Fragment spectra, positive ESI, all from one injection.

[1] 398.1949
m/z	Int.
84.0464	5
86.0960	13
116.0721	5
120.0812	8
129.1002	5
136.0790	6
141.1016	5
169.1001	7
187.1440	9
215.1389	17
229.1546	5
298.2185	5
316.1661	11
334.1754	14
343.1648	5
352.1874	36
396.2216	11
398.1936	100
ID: Losses from the precursor: CH2O2 to 352.1874. Low-mass fragments fit 120.0812 C8H10N+, 116.0721 C5H10NO2+, 86.0960 C5H12N+. Often a marker: 120.0812 (phenylalanine immonium), 86.0960 (leucine or isoleucine immonium); isomers are possible. Retention time: 2.2 min.

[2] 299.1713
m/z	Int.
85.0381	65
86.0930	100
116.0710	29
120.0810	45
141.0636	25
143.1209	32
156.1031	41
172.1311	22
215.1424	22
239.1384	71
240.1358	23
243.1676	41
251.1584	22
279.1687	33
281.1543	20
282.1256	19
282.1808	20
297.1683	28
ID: Low-mass fragments fit 156.1031 C8H14NO2+, 120.0810 C8H10N+, 116.0710 C5H10NO2+. Often a marker: 120.0810 (phenylalanine immonium); isomers are possible. Retention time: 2.4 min.

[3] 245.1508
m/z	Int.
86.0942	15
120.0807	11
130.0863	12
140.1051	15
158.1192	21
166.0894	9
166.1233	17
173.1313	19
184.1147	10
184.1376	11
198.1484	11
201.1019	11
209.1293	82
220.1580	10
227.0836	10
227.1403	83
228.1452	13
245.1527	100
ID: Tentative formulas, best first: C11H21N2O4+ 0.75. Top candidate: [M+H]+ of C11H20N2O4. Under C11H21N2O4+: fragment formulas: 227.1403 C11H19N2O3+, 209.1293 C11H17N2O2+, 166.1233 C10H16NO+, 158.1192 C8H16NO2+, 130.0863 C6H12NO2+, 120.0807 C8H10N+. Losses from the precursor: H2O to 227.1403, 2 H2O to 209.1293. Retention time: 2.6 min.

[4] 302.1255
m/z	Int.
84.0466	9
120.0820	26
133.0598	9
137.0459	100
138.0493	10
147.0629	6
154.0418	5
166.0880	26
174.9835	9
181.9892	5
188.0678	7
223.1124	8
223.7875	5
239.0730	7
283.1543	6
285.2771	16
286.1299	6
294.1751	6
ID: Ion formula probably C14H16N5O3+. Retention time: 0.5 min.
Peak assignments: 120.0820 C8H10N+ | 137.0459 C5H5N4O+ | 166.0880 C9H12NO2+
Structure candidates for C14H15N5O3 [M+H]+, most likely first: CCOc1ccccc1NC(=O)C1CC(=O)n2ncnc2N1 0.15 | something else 0.85

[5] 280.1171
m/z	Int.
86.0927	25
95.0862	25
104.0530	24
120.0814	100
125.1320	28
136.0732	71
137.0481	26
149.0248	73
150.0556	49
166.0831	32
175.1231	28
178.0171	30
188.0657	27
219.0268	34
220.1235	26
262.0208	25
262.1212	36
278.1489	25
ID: Ion formula probably C14H18NO5+. A better scan would help confirm this. Retention time: 1.4 min.

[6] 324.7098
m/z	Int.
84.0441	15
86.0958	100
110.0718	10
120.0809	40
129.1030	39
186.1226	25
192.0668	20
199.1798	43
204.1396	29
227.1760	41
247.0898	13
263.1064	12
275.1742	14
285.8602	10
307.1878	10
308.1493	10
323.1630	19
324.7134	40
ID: Low-mass fragments fit 120.0809 C8H10N+, 86.0958 C5H12N+. Often a marker: 120.0809 (phenylalanine immonium), 86.0958 (leucine or isoleucine immonium); isomers are possible. Retention time: 2.6 min.

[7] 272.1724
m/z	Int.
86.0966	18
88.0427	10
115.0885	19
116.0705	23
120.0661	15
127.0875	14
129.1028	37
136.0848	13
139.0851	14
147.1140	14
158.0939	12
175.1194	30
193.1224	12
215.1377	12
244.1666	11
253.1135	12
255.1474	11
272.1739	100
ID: C11H22N5O3+; most likely C11H21N5O3 as [M+H]+. No structure assigned. A better scan would help confirm this. Retention time: 1.9 min.
Peak assignments: 86.0966 C5H12N+ | 116.0705 C5H10NO2+ | 120.0661 C4H10NO3+ | 127.0875 C6H11N2O+ | 129.1028 C6H13N2O+ | 147.1140 C6H15N2O2+ | 175.1194 C6H15N4O2+ | 255.1474 C11H19N4O3+ | 272.1739 C11H22N5O3+ precursor

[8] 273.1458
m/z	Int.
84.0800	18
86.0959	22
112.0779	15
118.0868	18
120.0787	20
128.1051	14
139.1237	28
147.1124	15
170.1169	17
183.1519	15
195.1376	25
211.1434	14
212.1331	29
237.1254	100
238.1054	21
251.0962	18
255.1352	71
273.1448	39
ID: Tentative formulas, best first: C12H21N2O5+ 0.86. Top candidate: [M+H]+ of C12H20N2O5. Under C12H21N2O5+: fragment formulas: 255.1352 C12H19N2O4+, 237.1254 C12H17N2O3+, 211.1434 C11H19N2O2+, 170.1169 C9H16NO2+, 147.1124 C6H15N2O2+, 139.1237 C8H15N2+, 118.0868 C5H12NO2+, 86.0959 C5H12N+, 84.0800 C5H10N+. Losses from the precursor: H2O to 255.1352, 2 H2O to 237.1254. Retention time: 2.6 min.

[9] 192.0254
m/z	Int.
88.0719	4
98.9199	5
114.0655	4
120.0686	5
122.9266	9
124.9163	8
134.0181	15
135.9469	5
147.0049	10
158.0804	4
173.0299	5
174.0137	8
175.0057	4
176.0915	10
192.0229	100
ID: Losses from the precursor: CH3NO to 147.0049. Retention time: 0.3 min.

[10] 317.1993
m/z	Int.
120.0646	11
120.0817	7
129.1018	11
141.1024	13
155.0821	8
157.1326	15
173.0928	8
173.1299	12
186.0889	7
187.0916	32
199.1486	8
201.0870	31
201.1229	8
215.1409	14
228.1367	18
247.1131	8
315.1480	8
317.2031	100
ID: Low-mass fragments fit 120.0817 C8H10N+. Often a marker: 120.0817 (phenylalanine immonium); isomers are possible. Retention time: 1.6 min.

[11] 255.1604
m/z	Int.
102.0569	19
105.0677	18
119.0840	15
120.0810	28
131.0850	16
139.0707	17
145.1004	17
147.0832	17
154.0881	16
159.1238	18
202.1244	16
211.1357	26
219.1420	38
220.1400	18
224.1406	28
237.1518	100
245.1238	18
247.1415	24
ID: Low-mass fragments fit 120.0810 C8H10N+. Often a marker: 120.0810 (phenylalanine immonium); isomers are possible. Retention time: 2.4 min.

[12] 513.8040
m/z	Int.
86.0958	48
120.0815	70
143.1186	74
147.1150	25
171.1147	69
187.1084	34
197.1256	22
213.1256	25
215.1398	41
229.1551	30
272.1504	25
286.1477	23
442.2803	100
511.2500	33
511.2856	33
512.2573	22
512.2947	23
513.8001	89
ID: Low-mass fragments fit 120.0815 C8H10N+, 86.0958 C5H12N+. Often a marker: 120.0815 (phenylalanine immonium), 86.0958 (leucine or isoleucine immonium); isomers are possible. Retention time: 3.0 min.

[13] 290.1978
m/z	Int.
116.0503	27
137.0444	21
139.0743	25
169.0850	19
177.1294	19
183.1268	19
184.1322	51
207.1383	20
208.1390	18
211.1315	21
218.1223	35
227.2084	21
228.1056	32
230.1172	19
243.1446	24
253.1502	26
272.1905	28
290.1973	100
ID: Composition C14H28NO5+; not identified further. A better scan would help confirm this. Some main peaks are unassigned, so the spectrum may be mixed. Retention time: 3.3 min.

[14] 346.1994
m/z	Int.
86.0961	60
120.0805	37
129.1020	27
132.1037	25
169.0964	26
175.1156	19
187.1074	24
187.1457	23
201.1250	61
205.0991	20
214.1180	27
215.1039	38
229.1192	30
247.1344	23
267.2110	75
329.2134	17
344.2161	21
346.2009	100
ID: C15H28N3O6+; most likely C15H27N3O6 as [M+H]+. No structure assigned. A better scan would help confirm this. Retention time: 2.3 min.
Peak assignments: 86.0961 C5H12N+ | 120.0805 C8H10N+ | 129.1020 C6H13N2O+ | 169.0964 C8H13N2O2+ | 187.1074 C8H15N2O3+ | 187.1457 C9H19N2O2+ | 201.1250 C9H17N2O3+ | 214.1180 C9H16N3O3+ | 215.1039 C9H15N2O4+ | 229.1192 C10H17N2O4+ | 346.2009 C15H28N3O6+ precursor

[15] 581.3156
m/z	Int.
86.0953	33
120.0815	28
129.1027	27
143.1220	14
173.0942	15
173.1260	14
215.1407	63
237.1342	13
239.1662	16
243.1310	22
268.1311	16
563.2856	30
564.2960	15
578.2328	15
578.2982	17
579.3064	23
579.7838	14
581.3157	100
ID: Low-mass fragments fit 120.0815 C8H10N+, 86.0953 C5H12N+. Often a marker: 120.0815 (phenylalanine immonium), 86.0953 (leucine or isoleucine immonium); isomers are possible. Retention time: 2.8 min.

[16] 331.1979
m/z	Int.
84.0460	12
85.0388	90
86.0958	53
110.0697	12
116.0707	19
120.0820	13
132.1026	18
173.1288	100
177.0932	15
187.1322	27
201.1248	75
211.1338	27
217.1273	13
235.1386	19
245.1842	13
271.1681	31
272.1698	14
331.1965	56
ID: Tentative formulas, best first: C14H27N4O5+ 0.15. Low-mass fragments fit 120.0820 C8H10N+, 116.0707 C5H10NO2+, 86.0958 C5H12N+, 85.0388 C3H5N2O+. Often a marker: 86.0958 (leucine or isoleucine immonium); isomers are possible. Retention time: 2.6 min.

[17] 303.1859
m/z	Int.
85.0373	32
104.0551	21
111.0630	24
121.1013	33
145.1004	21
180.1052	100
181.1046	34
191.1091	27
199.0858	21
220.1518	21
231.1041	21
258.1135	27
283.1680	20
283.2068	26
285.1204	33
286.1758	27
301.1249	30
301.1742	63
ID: Low-mass fragments fit 121.1013 C9H13+. Retention time: 3.2 min.

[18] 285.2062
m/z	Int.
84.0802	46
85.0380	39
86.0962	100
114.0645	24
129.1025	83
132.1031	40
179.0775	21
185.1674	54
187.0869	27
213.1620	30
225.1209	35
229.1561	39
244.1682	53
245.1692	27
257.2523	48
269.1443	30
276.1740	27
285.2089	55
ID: Low-mass fragments fit 86.0962 C5H12N+, 84.0802 C5H10N+. Often a marker: 86.0962 (leucine or isoleucine immonium), 84.0802 (lysine or pipecolate immonium); isomers are possible. Retention time: 2.4 min.

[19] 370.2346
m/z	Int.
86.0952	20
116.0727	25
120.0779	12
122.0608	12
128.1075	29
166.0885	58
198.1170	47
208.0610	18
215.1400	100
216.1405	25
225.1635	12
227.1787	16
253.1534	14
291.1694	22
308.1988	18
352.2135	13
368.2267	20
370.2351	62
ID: Ion formula probably C18H32N3O5+. Retention time: 3.0 min.
Peak assignments: 120.0779 C3H10N3O2+ | 122.0608 C7H8NO+ | 128.1075 C7H14NO+ | 215.1400 C10H19N2O3+ | 225.1635 C17H21+ | 227.1787 C17H23+ | 253.1534 C13H21N2O3+ | 291.1694 C16H23N2O3+ | 308.1988 C16H26N3O3+ | 370.2351 C18H32N3O5+ precursor

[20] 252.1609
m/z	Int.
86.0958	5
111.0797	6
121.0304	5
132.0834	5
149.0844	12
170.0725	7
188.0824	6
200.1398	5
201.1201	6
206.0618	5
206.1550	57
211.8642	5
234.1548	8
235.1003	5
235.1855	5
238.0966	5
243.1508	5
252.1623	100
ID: C14H22NO3+; most likely C14H21NO3 as [M+H]+. No structure assigned. Retention time: 3.0 min.
Peak assignments: 86.0958 C5H12N+ | 111.0797 C7H11O+ | 206.1550 C13H20NO+ | 252.1623 C14H22NO3+ precursor

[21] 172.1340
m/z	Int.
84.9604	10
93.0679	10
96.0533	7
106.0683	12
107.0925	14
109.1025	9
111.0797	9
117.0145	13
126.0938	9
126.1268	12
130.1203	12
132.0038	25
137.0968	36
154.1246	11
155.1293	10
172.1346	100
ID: Composition C9H18NO2+; not identified further. May be an in-source fragment. Retention time: 2.6 min.

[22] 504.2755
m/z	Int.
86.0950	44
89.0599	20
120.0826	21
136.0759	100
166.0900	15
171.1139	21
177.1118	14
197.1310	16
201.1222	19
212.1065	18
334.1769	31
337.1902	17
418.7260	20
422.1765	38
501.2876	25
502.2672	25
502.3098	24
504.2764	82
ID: Low-mass fragments fit 89.0599 C4H9O2+. Often a marker: 89.0599 (polyethylene glycol unit); isomers are possible. Retention time: 2.8 min.

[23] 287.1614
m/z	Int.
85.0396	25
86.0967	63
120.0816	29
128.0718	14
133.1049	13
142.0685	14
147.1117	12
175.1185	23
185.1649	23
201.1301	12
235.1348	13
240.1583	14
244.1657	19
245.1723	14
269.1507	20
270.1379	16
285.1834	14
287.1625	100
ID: Tentative formulas, best first: C13H23N2O5+ 0.78. Top candidate: [M+H]+ of C13H22N2O5. Under C13H23N2O5+: peaks explained: 269.1507 C13H21N2O4+, 185.1649 C10H21N2O+, 128.0718 C6H10NO2+, 120.0816 C8H10N+, 86.0967 C5H12N+, 85.0396 C3H5N2O+. Losses from the precursor: H2O to 269.1507. Retention time: 2.4 min.

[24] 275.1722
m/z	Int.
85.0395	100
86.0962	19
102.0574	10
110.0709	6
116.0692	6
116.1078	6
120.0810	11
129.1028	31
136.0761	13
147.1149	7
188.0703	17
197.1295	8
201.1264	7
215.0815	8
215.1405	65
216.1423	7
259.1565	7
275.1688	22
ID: Low-mass fragments fit 120.0810 C8H10N+, 86.0962 C5H12N+, 85.0395 C3H5N2O+. Often a marker: 86.0962 (leucine or isoleucine immonium); isomers are possible. Retention time: 2.0 min.

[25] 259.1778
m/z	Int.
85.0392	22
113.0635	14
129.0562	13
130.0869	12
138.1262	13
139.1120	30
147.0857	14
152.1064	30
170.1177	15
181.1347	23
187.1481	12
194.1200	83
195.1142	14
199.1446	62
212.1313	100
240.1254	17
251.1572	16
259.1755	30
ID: Low-mass fragments fit 85.0392 C3H5N2O+. Retention time: 2.8 min.

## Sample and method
Sample origin: Mus musculus
Acquired on: maXis
Preparation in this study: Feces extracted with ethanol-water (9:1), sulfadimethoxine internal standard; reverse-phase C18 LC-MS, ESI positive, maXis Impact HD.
Sample: antibiotics: none; extract: ethanol-water (9:1); material: feces; time: 6 months; method: reverse phase C18, ESI positive, maXis Impact HD; treatment: high-fat diet; genotype: Cd8a knockout; strain: C57Bl/6; health: NASH, obesity, CD8KO
Project: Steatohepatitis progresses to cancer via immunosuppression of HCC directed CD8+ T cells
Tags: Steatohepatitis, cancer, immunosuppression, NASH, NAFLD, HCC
